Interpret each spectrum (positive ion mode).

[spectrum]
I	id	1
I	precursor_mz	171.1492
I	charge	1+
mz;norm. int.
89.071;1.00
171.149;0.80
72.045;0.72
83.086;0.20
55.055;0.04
Small ions: 89.071 C3H9N2O+, 83.086 C6H11+, 72.045 C3H6NO+. Retention 1 s.

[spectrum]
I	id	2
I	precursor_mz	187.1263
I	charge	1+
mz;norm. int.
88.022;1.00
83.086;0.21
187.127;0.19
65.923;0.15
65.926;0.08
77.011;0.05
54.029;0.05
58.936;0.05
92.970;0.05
Small ions: 83.086 C6H11+. Retention 1 s.

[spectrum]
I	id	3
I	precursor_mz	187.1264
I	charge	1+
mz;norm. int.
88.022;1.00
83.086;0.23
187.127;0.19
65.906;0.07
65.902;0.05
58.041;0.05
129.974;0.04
Small ions: 83.086 C6H11+. Retention 5 s.

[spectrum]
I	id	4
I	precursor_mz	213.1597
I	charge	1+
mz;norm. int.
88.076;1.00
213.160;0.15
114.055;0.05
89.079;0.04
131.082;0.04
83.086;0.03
Small ions: 88.076 C4H10NO+. Retention 5 s.

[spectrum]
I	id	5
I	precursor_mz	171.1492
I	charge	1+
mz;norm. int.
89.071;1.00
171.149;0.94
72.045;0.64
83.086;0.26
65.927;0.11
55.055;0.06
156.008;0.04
Small ions: 89.071 C3H9N2O+, 83.086 C6H11+. Retention 8 s.

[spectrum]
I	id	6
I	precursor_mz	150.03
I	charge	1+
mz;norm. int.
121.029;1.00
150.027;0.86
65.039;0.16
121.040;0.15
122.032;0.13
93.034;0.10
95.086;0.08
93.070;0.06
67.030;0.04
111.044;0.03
Small ions: 93.034 C6H5O+. Retention 11 s.

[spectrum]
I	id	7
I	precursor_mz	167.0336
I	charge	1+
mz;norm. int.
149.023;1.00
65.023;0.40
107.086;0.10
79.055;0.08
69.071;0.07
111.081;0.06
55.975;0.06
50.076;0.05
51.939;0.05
Small ions: 79.055 C6H7+. Retention 13 s.

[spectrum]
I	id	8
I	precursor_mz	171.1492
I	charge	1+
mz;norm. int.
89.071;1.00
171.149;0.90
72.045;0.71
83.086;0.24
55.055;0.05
Small ions: 89.071 C3H9N2O+, 83.086 C6H11+, 72.045 C3H6NO+. Retention 18 s.

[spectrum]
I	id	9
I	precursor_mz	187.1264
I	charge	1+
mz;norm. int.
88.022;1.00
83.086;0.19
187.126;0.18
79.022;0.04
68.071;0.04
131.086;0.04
Small ions: 83.086 C6H11+. Retention 20 s.

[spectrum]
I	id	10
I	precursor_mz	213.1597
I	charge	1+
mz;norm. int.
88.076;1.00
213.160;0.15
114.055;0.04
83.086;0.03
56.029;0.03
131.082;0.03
Small ions: 88.076 C4H10NO+. Retention 20 s.

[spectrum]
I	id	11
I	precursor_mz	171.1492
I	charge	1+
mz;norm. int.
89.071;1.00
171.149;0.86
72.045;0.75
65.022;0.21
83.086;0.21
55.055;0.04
Small ions: 89.071 C3H9N2O+, 83.086 C6H11+, 72.045 C3H6NO+. Retention 25 s.

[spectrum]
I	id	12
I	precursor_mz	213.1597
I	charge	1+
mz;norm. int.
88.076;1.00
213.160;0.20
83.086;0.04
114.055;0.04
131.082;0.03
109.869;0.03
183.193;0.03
Small ions: 88.076 C4H10NO+. Retention 28 s.

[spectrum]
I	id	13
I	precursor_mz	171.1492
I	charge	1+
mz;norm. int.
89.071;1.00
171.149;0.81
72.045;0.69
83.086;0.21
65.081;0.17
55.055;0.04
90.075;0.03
Small ions: 89.071 C3H9N2O+, 83.086 C6H11+, 72.045 C3H6NO+. Retention 28 s.

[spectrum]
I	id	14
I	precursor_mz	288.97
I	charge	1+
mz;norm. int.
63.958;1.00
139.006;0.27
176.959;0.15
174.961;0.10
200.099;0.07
Likely inorganic or metal-containing ion. Estimated probability 0.65. Retention 29 s.

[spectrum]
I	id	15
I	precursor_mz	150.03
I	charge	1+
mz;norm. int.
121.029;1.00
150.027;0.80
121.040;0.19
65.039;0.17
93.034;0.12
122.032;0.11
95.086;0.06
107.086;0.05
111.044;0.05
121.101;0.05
Small ions: 111.044 C6H7O2+, 93.034 C6H5O+. Retention 30 s.

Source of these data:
Organism: Euphorbiaceae
Instrument: Q-Exactive Plus
Preparation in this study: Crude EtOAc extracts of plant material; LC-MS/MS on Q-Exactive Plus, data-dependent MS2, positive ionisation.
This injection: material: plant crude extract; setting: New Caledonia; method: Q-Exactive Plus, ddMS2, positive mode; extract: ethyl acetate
Title: New Caledonian Euphorbiaceae part2
